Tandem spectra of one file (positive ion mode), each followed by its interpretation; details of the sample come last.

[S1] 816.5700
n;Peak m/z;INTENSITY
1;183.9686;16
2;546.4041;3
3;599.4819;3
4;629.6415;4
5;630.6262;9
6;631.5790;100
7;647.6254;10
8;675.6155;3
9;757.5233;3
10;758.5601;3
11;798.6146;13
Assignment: Ion formula probably C44H83NO10P+. This scan alone may not settle the call. Retention 45.4 min.
Peak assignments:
- 631.5790 C38H80O4P+

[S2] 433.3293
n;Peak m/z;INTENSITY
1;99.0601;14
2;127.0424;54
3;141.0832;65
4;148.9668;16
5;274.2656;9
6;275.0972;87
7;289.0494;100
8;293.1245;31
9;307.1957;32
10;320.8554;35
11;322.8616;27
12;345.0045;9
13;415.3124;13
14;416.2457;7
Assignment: Ion formula probably C27H45O4+. This scan alone may not settle the call. Much of the strong signal is not assigned to this ion. Retention 45.5 min.

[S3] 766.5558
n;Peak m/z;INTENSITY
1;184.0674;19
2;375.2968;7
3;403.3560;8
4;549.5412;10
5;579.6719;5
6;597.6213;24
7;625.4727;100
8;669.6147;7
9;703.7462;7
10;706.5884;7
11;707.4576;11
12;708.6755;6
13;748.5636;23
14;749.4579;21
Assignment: Ion formula probably C40H81NO10P+. Retention 45.5 min.

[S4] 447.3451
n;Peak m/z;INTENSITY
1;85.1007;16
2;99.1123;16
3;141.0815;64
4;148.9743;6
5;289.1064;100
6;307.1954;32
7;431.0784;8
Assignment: Ion formula probably C28H47O4+. This scan alone may not settle the call. Much of the strong signal is not assigned to this ion. Retention 45.6 min.

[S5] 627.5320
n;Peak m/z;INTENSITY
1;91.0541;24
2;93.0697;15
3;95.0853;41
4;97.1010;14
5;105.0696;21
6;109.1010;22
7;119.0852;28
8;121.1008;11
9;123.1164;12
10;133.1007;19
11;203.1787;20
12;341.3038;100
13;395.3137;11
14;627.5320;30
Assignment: Ion formula probably C41H71O4+. Retention 45.6 min.
Peak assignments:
- 627.5320 C41H71O4+ precursor
- 395.3137 C24H43O4+
- 341.3038 C21H41O3+
- 203.1787 C15H23+
- 133.1007 C10H13+
- 123.1164 C9H15+
- 121.1008 C9H13+
- 119.0852 C9H11+
- 109.1010 C8H13+
- 105.0696 C8H9+
- 97.1010 C7H13+
- 95.0853 C7H11+
- 93.0697 C7H9+
- 91.0541 C7H7+

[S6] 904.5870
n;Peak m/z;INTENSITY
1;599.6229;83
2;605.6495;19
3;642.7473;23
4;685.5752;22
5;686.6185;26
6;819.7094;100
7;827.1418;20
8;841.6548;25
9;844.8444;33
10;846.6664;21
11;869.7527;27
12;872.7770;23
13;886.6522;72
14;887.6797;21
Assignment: Ion formula probably C47H87NO13P+. Much of the strong signal is not assigned to this ion. Retention 45.6 min.

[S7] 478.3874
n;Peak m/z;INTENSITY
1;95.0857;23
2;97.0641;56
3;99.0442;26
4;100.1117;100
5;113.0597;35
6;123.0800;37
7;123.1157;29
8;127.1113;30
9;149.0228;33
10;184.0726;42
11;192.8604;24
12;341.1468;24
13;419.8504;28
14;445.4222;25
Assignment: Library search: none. No formula scored well. Low-mass fragments fit 127.1113 C8H15O+, 123.1157 C9H15+, 123.0800 C8H11O+, 113.0597 C6H9O2+, 100.1117 C6H14N+, 99.0442 C5H7O2+, 95.0857 C7H11+. Retention 45.8 min.

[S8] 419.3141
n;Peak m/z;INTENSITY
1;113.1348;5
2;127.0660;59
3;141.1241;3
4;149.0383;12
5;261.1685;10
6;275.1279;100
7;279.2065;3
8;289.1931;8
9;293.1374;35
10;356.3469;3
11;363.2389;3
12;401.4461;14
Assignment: Ion formula C26H43O4+; adduct and structure open. This scan alone may not settle the call. Much of the strong signal is not assigned to this ion. Retention 46.1 min.

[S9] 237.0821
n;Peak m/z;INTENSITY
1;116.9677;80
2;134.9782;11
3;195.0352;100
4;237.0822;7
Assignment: Probably not a sample metabolite as such: calcium adduct ion, CaC8H21O3S+. Retention 46.1 min.

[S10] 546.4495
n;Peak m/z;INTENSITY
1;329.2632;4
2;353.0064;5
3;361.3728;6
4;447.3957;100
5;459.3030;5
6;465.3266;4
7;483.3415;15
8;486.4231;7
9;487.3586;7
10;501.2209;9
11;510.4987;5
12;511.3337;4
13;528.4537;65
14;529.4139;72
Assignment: Ion formula probably C34H60NO4+. Retention 46.2 min.

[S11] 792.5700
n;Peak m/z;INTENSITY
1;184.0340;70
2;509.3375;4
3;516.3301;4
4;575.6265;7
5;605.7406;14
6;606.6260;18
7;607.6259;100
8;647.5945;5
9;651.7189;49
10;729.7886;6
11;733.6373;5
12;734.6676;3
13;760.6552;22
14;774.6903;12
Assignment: Ion formula probably C42H83NO10P+. Retention 46.2 min.

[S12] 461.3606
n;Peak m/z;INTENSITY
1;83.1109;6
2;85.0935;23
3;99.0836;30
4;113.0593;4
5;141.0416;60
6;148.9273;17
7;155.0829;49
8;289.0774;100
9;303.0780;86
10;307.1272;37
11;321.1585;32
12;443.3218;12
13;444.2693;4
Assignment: Ion formula probably C29H49O4+. Another ion of the same compound would help confirm this. Much of the strong signal is not assigned to this ion. Retention 46.3 min.

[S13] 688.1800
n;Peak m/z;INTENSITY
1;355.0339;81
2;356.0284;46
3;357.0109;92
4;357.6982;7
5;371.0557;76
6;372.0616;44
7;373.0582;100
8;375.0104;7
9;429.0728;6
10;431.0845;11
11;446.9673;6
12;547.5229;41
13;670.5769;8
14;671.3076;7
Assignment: Likely siloxane background ion. This scan alone may not settle the call. Retention 46.4 min.

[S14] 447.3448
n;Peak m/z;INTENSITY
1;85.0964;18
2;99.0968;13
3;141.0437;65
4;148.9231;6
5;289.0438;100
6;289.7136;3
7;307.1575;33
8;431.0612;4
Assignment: Ion formula probably C28H47O4+. This scan alone may not settle the call. Much of the strong signal is not assigned to this ion. Retention 46.6 min.

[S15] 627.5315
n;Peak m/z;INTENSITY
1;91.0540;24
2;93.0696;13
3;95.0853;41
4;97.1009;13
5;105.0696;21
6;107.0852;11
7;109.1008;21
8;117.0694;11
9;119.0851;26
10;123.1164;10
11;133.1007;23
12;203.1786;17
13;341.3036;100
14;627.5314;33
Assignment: Ion formula probably C41H71O4+. Retention 46.6 min.
Peak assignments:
- 627.5314 C41H71O4+ precursor
- 341.3036 C21H41O3+
- 203.1786 C15H23+
- 133.1007 C10H13+
- 123.1164 C9H15+
- 119.0851 C9H11+
- 117.0694 C9H9+
- 109.1008 C8H13+
- 107.0852 C8H11+
- 105.0696 C8H9+
- 97.1009 C7H13+
- 95.0853 C7H11+
- 93.0696 C7H9+
- 91.0540 C7H7+

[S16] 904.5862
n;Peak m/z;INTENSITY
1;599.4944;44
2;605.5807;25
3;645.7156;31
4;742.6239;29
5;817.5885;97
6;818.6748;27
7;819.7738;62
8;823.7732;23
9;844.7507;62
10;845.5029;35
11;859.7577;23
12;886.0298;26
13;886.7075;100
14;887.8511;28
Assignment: Ion formula probably C47H87NO13P+. Much of the strong signal is not assigned to this ion. Retention 46.6 min.

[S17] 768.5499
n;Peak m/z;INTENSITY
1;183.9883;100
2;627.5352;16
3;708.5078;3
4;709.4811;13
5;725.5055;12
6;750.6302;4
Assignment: Ion formula probably C43H79NO8P+. Retention 46.9 min.

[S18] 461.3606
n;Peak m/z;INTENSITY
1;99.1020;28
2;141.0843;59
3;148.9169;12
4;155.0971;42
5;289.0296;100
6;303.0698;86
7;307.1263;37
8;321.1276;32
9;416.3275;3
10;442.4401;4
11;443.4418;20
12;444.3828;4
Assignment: Ion formula probably C29H49O4+. This scan alone may not settle the call. Much of the strong signal is not assigned to this ion. Retention 47.4 min.

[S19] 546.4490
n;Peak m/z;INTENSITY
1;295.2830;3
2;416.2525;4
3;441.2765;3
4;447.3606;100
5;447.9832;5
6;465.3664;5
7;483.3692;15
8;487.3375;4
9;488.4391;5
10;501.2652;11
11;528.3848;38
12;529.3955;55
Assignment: Ion formula probably C34H60NO4+. Retention 47.5 min.

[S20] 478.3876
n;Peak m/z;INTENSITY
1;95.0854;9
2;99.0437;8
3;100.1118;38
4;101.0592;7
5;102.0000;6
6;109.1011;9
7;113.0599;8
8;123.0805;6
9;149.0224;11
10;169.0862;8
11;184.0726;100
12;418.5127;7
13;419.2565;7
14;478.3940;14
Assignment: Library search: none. No formula scored well. Low-mass fragments fit 169.0862 C9H13O3+, 123.0805 C8H11O+, 113.0599 C6H9O2+, 109.1011 C8H13+, 100.1118 C6H14N+, 99.0437 C5H7O2+, 95.0854 C7H11+. Retention 47.5 min.

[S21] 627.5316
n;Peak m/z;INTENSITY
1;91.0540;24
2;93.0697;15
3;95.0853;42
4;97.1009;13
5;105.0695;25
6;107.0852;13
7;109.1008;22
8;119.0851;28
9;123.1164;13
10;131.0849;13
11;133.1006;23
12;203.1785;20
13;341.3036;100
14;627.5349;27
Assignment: Ion formula probably C41H71O4+. Retention 47.9 min.
Peak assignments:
- 627.5349 C41H71O4+ precursor
- 341.3036 C21H41O3+
- 203.1785 C15H23+
- 133.1006 C10H13+
- 131.0849 C10H11+
- 123.1164 C9H15+
- 119.0851 C9H11+
- 109.1008 C8H13+
- 107.0852 C8H11+
- 105.0695 C8H9+
- 97.1009 C7H13+
- 95.0853 C7H11+
- 93.0697 C7H9+
- 91.0540 C7H7+

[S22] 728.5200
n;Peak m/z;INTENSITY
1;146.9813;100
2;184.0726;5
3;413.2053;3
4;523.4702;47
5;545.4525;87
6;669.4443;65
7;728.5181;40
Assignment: Likely formula C38H76NO8P ([M+Na]+, ion C38H76NNaO8P+). Class: Glycerophospholipids. Retention 48.2 min.
Peak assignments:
- 728.5181 C38H76NNaO8P+ precursor
- 669.4443 C35H67NaO8P+ (loss of C3H9N)
- 146.9813 C2H5NaO4P+

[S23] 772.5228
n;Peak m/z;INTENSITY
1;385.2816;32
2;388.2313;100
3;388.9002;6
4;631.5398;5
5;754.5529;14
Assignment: Ion formula C45H75NO7P+; adduct and structure open. This scan alone may not settle the call. Retention 48.4 min.

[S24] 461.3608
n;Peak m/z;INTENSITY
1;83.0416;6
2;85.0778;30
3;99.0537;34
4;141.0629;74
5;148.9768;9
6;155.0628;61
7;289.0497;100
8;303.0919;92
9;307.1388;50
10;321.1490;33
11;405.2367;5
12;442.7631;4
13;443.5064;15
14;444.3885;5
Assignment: Ion formula probably C29H49O4+. This scan alone may not settle the call. Much of the strong signal is not assigned to this ion. Retention 48.5 min.

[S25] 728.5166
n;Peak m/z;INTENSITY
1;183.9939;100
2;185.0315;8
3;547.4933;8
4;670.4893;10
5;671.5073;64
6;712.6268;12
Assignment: Ion formula C38H76NNaO8P+; adduct and structure open. This scan alone may not settle the call. Retention 48.7 min.

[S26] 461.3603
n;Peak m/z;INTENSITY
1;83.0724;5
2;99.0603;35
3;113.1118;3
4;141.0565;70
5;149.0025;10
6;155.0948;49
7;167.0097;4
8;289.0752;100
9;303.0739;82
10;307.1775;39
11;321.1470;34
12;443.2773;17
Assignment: Ion formula probably C29H49O4+. This scan alone may not settle the call. Much of the strong signal is not assigned to this ion. Retention 49.6 min.

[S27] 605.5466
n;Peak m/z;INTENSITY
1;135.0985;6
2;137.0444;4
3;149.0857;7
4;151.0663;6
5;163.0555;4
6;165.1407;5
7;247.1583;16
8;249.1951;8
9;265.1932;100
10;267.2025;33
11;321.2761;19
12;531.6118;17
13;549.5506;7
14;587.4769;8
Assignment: Likely formula C39H74O5 ([M+H-H2O]+, ion C39H73O4+). Class: Glycerolipids. This scan alone may not settle the call. Retention 49.7 min.
Peak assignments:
- 265.1932 C20H25+

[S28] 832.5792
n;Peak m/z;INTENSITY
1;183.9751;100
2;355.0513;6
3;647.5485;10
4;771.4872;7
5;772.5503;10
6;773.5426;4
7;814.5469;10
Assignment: Ion formula probably C48H83NO8P+. This scan alone may not settle the call. Retention 49.8 min.

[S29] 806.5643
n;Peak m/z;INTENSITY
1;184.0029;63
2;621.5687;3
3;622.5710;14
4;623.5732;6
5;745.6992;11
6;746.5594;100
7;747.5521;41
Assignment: Tentatively the lipid PC 38:6 (C46H80NO8P, [M+H]+). This scan alone may not settle the call. Retention 49.9 min.
Peak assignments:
- 747.5521 C44H78NO6P+•
- 746.5594 C45H79O6P+•

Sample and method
Organism or sample type: Mus musculus
Mass spectrometer: LTQ Orbitrap Velos
Time: 2 days
Method: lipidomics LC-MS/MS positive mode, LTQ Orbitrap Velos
Material: lung
Project: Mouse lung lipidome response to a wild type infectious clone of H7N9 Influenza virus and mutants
Keywords: omics, lipidomics, H7N9
